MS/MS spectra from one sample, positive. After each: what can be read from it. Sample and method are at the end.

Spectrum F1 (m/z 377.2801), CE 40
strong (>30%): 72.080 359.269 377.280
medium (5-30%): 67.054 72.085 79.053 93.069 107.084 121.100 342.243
Composition C22H37N2O3+; not identified further. This scan alone may not settle the call. tR 4.0 min.

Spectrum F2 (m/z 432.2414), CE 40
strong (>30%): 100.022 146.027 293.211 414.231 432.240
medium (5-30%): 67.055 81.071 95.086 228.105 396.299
Neutral losses: H2O to 414.231. Ranked ion formulas (unconfirmed): C21H38NO6S+ (92% of fragment height). If right, neutral C21H37NO6S, [M+H]+. Under C21H38NO6S+: fragment formulas: 414.231 C21H36NO5S+, 293.211 C18H29O3+, 228.105 C11H18NO2S+, 146.027 C5H8NO2S+, 100.022 C4H6NS+, 95.086 C7H11+, 81.071 C6H9+, 67.055 C5H7+. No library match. tR 4.1 min.

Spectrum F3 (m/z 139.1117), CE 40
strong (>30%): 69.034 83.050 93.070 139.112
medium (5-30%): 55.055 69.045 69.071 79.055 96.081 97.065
Tentatively Isophorone, CC1=CC(=O)CC(C)(C)C1 (C9H14O, [M+H]+). Class: Organooxygen compounds. (p = 0.61). tR 4.1 min.
Peaks: m/z 55.055 C4H7+; m/z 69.034 C4H5O+; m/z 69.071 C5H9+; m/z 79.055 C6H7+; m/z 83.050 C5H7O+; m/z 93.070 C7H9+; m/z 97.065 C6H9O+; m/z 139.112 C9H15O+ precursor
Structure candidates for C9H14O [M+H]+, most likely first: Isophorone, CC1=CC(=O)CC(C)(C)C1, p=61%; 4-ethyl-3,4-dimethylcyclopent-2-en-1-one, CCC1(C)CC(=O)C=C1C, p=8%; 2-ethylidene-4,4-dimethylcyclopentan-1-one, CC=C1CC(C)(C)CC1=O, p=5%; 5-ethyl-3-methylcyclohex-2-en-1-one, CCC1CC(=O)C=C(C)C1, p=4%; 3,6-dimethylcyclohept-2-en-1-one, CC1=CC(=O)CC(C)CC1, p=4%; none of these, p=18%

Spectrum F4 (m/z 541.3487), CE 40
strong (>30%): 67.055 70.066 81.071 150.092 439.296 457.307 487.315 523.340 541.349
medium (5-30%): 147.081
Best ion formula, uncertain: C28H49N2O8+. (p = 0.59). tR 4.1 min.
Peaks: m/z 67.055 C5H7+; m/z 70.066 C4H8N+; m/z 81.071 C6H9+; m/z 147.081 C10H11O+; m/z 150.092 C9H12NO+; m/z 439.296 C27H39N2O3+; m/z 457.307 C27H41N2O4+; m/z 487.315 C25H45NO8+•; m/z 523.340 C28H47N2O7+; m/z 541.349 C28H49N2O8+ precursor

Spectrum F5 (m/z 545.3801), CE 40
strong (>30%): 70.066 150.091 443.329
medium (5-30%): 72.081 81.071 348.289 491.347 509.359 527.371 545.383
Ion C28H53N2O8+, likely [M+H]+ of C28H52N2O8; structure open. (p = 0.83). tR 4.1 min.
Peaks: m/z 70.066 C4H8N+; m/z 72.081 C4H10N+; m/z 81.071 C6H9+; m/z 150.091 C9H12NO+; m/z 443.329 C27H43N2O3+; m/z 509.359 C28H49N2O6+; m/z 527.371 C28H51N2O7+; m/z 545.383 C28H53N2O8+ precursor

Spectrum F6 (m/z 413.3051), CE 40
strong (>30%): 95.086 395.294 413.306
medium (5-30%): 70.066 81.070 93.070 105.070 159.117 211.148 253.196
Low-mass fragments fit 159.117 C12H15+, 105.070 C8H9+, 95.086 C7H11+, 93.070 C7H9+, 81.070 C6H9+, 70.066 C4H8N+. No confident formula. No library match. tR 4.1 min.

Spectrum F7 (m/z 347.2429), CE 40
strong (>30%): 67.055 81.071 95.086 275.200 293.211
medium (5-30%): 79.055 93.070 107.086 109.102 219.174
Ion C18H35O6+, likely [M+H]+ of C18H34O6; structure open. Class: Fatty Acyls. (p = 0.96). tR 4.2 min.
Peaks: m/z 67.055 C5H7+; m/z 79.055 C6H7+; m/z 81.071 C6H9+; m/z 93.070 C7H9+; m/z 95.086 C7H11+; m/z 107.086 C8H11+; m/z 109.102 C8H13+; m/z 293.211 C18H29O3+
Structure candidates for C18H34O6 [M+H]+, most likely first: Phloionic acid, O=C(O)CCCCCCCC(O)C(O)CCCCCCCC(=O)O, p=30%; none of these, p=70%

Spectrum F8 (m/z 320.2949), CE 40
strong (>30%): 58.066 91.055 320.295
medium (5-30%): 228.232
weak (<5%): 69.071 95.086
Ion C21H38NO+, likely [M]+ of C21H38NO; structure open. Class: Benzene and substituted derivatives. (p = 0.95). tR 4.2 min.
Peaks: m/z 58.066 C3H8N+; m/z 91.055 C7H7+; m/z 228.232 C14H30NO+; m/z 320.295 C21H38NO+ precursor
Structure candidates for C21H38NO [M]+, most likely first: benzyl-(2-hydroxydodecyl)-dimethylazanium, CCCCCCCCCCC(O)C[N+](C)(C)Cc1ccccc1, p=30%; benzyl-(11-hydroxydodecyl)-dimethylazanium, CC(O)CCCCCCCCCC[N+](C)(C)Cc1ccccc1, p=11%; benzyl-(12-hydroxydodecyl)-dimethylazanium, C[N+](C)(CCCCCCCCCCCCO)Cc1ccccc1, p=4%; benzyl-(7-hydroxydodecyl)-dimethylazanium, CCCCCC(O)CCCCCC[N+](C)(C)Cc1ccccc1, p=4%; none of these, p=51%

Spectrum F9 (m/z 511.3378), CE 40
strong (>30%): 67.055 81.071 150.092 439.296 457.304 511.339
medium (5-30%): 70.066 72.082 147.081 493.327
Ion C27H47N2O7+, likely [M+H]+ of C27H46N2O7; structure open. (p = 0.74). tR 4.2 min.
Peaks: m/z 67.055 C5H7+; m/z 70.066 C4H8N+; m/z 72.082 C4H10N+; m/z 81.071 C6H9+; m/z 147.081 C10H11O+; m/z 150.092 C9H12NO+; m/z 439.296 C27H39N2O3+; m/z 457.304 C24H43NO7+•; m/z 493.327 C27H45N2O6+; m/z 511.339 C27H47N2O7+ precursor

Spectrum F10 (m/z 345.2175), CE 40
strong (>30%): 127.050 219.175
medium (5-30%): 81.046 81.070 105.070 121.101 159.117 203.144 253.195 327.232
Ranked ion formulas (unconfirmed): C20H29N2O3+ (90% of fragment height). If right, neutral C20H28N2O3, [M+H]+. Under C20H29N2O3+: fragment formulas: 253.195 C19H25+, 219.175 C15H23O+, 203.144 C14H19O+, 159.117 C12H15+, 127.050 C5H7N2O2+, 121.101 C9H13+, 105.070 C8H9+, 81.070 C6H9+, 81.046 C4H5N2+. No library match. The spectrum may be mixed. tR 4.2 min.

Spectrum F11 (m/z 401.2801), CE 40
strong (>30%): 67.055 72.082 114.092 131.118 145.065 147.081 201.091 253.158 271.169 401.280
Low-mass fragments fit 114.092 C6H12NO+, 72.082 C4H10N+, 67.055 C5H7+. No confident formula. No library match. tR 4.2 min.

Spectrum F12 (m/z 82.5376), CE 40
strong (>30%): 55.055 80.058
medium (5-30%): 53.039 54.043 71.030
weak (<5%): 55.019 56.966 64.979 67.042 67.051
No confident formula. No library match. tR 4.2 min.

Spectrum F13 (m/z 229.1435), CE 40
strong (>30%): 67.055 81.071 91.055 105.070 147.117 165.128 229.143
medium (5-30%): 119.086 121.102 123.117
Neutral losses: CH2O2 + H2O to 165.128. Low-mass fragments fit 123.117 C9H15+, 121.102 C9H13+, 81.071 C6H9+, 67.055 C5H7+. No confident formula. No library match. tR 4.2 min.

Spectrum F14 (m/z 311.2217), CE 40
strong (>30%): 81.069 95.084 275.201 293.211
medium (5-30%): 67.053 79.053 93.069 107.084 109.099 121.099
Composition C18H31O4+; not identified further. This ion alone may not settle the call. tR 4.3 min.

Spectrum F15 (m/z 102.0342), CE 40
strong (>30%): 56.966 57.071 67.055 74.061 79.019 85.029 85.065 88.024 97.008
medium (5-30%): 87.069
No confident formula. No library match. tR 4.3 min.

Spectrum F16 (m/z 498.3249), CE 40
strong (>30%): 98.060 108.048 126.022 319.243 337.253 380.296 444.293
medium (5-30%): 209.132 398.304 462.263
Tentatively CC(CCC(=O)NCCS(C)=O)C1CCC2C3C(O)CC4CC(O)CCC4(C)C3CC(O)C12C (C27H47NO5S, [M+H]+). Class: Steroids and steroid derivatives. (p = 0.58). tR 4.3 min.
Peaks: m/z 98.060 C5H8NO+; m/z 108.048 C3H10NOS+; m/z 126.022 C2H8NO3S+; m/z 209.132 C16H17+; m/z 319.243 C24H31+; m/z 337.253 C24H33O+; m/z 380.296 C26H38NO+; m/z 444.293 C27H42NO2S+
Structure candidates for C27H47NO5S [M+H]+, most likely first: CC(CCC(=O)NCCS(C)=O)C1CCC2C3C(O)CC4CC(O)CCC4(C)C3CC(O)C12C, p=58%; none of these, p=42%

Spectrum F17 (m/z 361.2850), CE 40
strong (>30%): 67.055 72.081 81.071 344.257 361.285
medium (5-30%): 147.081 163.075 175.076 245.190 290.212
Best ion formula, uncertain: C22H37N2O2+. (p = 0.52). tR 4.3 min.
Peaks: m/z 67.055 C5H7+; m/z 72.081 C4H10N+; m/z 81.071 C6H9+; m/z 147.081 C10H11O+; m/z 163.075 C10H11O2+; m/z 175.076 C11H11O2+; m/z 245.190 C17H25O+; m/z 290.212 C18H28NO2+; m/z 361.285 C22H37N2O2+ precursor

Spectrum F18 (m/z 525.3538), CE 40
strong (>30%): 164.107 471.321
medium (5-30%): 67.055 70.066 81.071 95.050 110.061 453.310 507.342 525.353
Best ion formula, uncertain: C28H49N2O7+. This ion alone may not settle the call. (p = 0.71). tR 4.3 min.
Peaks: m/z 67.055 C5H7+; m/z 70.066 C4H8N+; m/z 81.071 C6H9+; m/z 95.050 C6H7O+; m/z 110.061 C6H8NO+; m/z 164.107 C10H14NO+; m/z 453.310 C25H43NO6+•; m/z 525.353 C28H49N2O7+ precursor

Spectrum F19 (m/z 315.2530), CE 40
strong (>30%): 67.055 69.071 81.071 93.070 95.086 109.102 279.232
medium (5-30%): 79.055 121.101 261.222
Neutral losses: 2 H2O to 279.232, 3 H2O to 261.222. Low-mass fragments fit 109.102 C8H13+, 95.086 C7H11+, 93.070 C7H9+, 81.071 C6H9+, 79.055 C6H7+, 69.071 C5H9+, 67.055 C5H7+. No confident formula. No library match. tR 4.3 min.

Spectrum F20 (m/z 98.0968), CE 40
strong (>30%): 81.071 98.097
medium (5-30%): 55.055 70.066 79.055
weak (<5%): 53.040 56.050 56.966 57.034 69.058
Ion C6H12N+, likely [M+H]+ of C6H11N; structure open. (p = 0.70) The spectrum may be mixed. tR 4.3 min.
Peaks: m/z 53.040 C4H5+; m/z 55.055 C4H7+; m/z 56.050 C3H6N+; m/z 70.066 C4H8N+; m/z 81.071 C6H9+; m/z 98.097 C6H12N+ precursor

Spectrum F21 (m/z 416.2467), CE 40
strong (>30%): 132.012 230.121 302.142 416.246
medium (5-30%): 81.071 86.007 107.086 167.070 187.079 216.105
Ranked ion formulas (unconfirmed): C21H38NO5S+ (100% of fragment height). If right, neutral C21H37NO5S, [M+H]+. Under C21H38NO5S+: fragment formulas: 302.142 C14H24NO4S+, 230.121 C11H20NO2S+, 216.105 C10H18NO2S+, 187.079 C9H15O2S+, 167.070 C9H11O3+, 132.012 C4H6NO2S+, 107.086 C8H11+, 86.007 C3H4NS+, 81.071 C6H9+. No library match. tR 4.3 min.

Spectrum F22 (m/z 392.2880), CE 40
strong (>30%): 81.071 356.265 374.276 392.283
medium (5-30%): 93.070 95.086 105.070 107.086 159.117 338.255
Low-mass fragments fit 159.117 C12H15+, 107.086 C8H11+, 105.070 C8H9+, 95.086 C7H11+, 93.070 C7H9+, 81.071 C6H9+. No confident formula. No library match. tR 4.4 min.

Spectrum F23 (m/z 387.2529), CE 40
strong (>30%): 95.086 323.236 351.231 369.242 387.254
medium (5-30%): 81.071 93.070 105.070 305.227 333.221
Composition C24H35O4+; not identified further. Class: Steroids and steroid derivatives. (p = 1.00). tR 4.4 min.
Peaks: m/z 81.071 C6H9+; m/z 93.070 C7H9+; m/z 95.086 C7H11+; m/z 105.070 C8H9+; m/z 305.227 C23H29+; m/z 333.221 C24H29O+; m/z 369.242 C24H33O3+; m/z 387.254 C24H35O4+ precursor

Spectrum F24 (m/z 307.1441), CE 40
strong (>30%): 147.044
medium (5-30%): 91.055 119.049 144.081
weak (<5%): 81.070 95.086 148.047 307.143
Tentatively O=C(C=Cc1ccc(O)cc1)NCCc1c[nH]c2ccccc12 (C19H18N2O2, [M+H]+). Class: Indoles and derivatives. (p = 0.56). tR 4.4 min.
Peaks: m/z 91.055 C7H7+; m/z 119.049 C8H7O+; m/z 144.081 C10H10N+; m/z 147.044 C9H7O2+; m/z 307.143 C19H19N2O2+ precursor
Structure candidates for C19H18N2O2 [M+H]+, most likely first: O=C(C=Cc1ccc(O)cc1)NCCc1c[nH]c2ccccc12, p=56%; O=C(C=Cc1ccc(O)cc1)NCCc1cc2ccccc2[nH]1, p=3%; none of these, p=41%

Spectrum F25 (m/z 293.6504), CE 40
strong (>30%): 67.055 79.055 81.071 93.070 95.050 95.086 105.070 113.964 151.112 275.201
Low-mass fragments fit 93.070 C7H9+, 81.071 C6H9+, 79.055 C6H7+, 67.055 C5H7+. No confident formula. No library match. The spectrum may be mixed. tR 4.4 min.

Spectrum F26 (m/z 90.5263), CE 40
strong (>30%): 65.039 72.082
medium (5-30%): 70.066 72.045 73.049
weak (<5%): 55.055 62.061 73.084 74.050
No confident formula. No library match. The spectrum may be mixed. tR 4.4 min.

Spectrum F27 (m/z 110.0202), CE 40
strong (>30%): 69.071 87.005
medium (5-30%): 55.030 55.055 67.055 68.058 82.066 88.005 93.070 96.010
No confident formula. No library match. tR 4.4 min.

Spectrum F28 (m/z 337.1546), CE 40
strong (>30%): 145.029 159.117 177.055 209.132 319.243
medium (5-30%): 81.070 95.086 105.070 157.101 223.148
Tentatively COc1cc(C=CC(=O)NCCc2c[nH]c3ccccc23)ccc1O (C20H20N2O3, [M+H]+). (p = 0.54) The spectrum may be mixed. tR 4.4 min.
Peaks: m/z 81.070 C6H9+; m/z 95.086 C7H11+; m/z 105.070 C8H9+; m/z 145.029 C9H5O2+; m/z 157.101 C12H13+; m/z 159.117 C12H15+; m/z 177.055 C10H9O3+; m/z 209.132 C16H17+
Structure candidates for C20H20N2O3 [M+H]+, most likely first: COc1cc(C=CC(=O)NCCc2c[nH]c3ccccc23)ccc1O, p=54%; none of these, p=46%

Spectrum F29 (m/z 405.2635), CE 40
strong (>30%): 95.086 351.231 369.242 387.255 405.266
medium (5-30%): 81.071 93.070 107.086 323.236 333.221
Ion C24H37O5+, likely [M+H]+ of C24H36O5; structure open. Class: Steroids and steroid derivatives. (p = 0.83). tR 4.5 min.
Peaks: m/z 81.071 C6H9+; m/z 93.070 C7H9+; m/z 95.086 C7H11+; m/z 107.086 C8H11+; m/z 369.242 C24H33O3+; m/z 387.255 C24H35O4+; m/z 405.266 C24H37O5+ precursor
Structure candidates for C24H36O5 [M+H]+, most likely first: 12alpha-hydroxy-3,7-diketocholanic acid, CC(CCC(=O)O)C1CCC2C3C(=O)CC4CC(=O)CCC4(C)C3CC(O)C12C, p=15%; 3alpha,12alpha-Dihydroxy-6-oxo-5beta-chol-7-en-24-oic Acid, CC(CCC(=O)O)C1CCC2C3=CC(=O)C4CC(O)CCC4(C)C3CC(O)C21C, p=9%; 6,7-diketolithocholic acid, CC(CCC(=O)O)C1CCC2C3C(=O)C(=O)C4CC(O)CCC4(C)C3CCC12C, p=4%; 3alpha-Hydroxy-1,7-dioxo-5beta-cholan-24-oic Acid, CC(CCC(=O)O)C1CCC2C3C(=O)CC4CC(O)CC(=O)C4(C)C3CCC12C, p=4%; 2beta,3beta-Dihydroxy-6-oxo-5alpha-chol-7-en-24-oic acid, CC(CCC(=O)O)C1CCC2C3=CC(=O)C4CC(O)C(O)CC4(C)C3CCC21C, p=3%; none of these, p=65%

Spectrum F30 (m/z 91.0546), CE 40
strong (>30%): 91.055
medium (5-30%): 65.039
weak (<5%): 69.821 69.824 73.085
Best ion formula, uncertain: C7H7+. (p = 0.77) The spectrum may be mixed. tR 4.5 min.
Peaks: m/z 65.039 C5H5+; m/z 91.055 C7H7+ precursor

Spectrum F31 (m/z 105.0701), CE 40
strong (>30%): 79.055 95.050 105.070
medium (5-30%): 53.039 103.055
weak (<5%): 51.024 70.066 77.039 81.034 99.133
Composition C8H9+; not identified further. tR 4.5 min.

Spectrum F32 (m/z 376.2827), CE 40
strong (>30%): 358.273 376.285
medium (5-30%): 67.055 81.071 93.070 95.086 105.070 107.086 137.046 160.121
Best ion formula, uncertain: C23H38NO3+. (p = 0.72). tR 4.5 min.
Peaks: m/z 67.055 C5H7+; m/z 81.071 C6H9+; m/z 93.070 C7H9+; m/z 95.086 C7H11+; m/z 105.070 C8H9+; m/z 107.086 C8H11+; m/z 376.285 C23H38NO3+ precursor

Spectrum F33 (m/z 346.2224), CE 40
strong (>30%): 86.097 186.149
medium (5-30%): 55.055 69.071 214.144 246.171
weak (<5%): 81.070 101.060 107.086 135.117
Best ion formula, uncertain: C17H32NO6+. (p = 0.54). tR 4.5 min.
Peaks: m/z 55.055 C4H7+; m/z 69.071 C5H9+; m/z 81.070 C6H9+; m/z 86.097 C5H12N+; m/z 107.086 C8H11+; m/z 186.149 C10H20NO2+; m/z 214.144 C11H20NO3+; m/z 246.171 C12H24NO4+

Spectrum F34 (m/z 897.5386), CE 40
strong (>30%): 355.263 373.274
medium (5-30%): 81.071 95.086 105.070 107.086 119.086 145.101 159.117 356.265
Low-mass fragments fit 159.117 C12H15+, 145.101 C11H13+, 119.086 C9H11+, 107.086 C8H11+, 105.070 C8H9+, 95.086 C7H11+, 81.071 C6H9+. No confident formula. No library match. tR 4.5 min.

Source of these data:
Source: Mus musculus
Acquired on: ABI Sciex 5600 TripleTOF
Run details: material: Feces; treatment: ovariectomy plus saline injection; sample source: feces; chromatography: Reversed phase; ACQUITY UPLC BEH C18 (100 x 2.1mm,1.7um)
Data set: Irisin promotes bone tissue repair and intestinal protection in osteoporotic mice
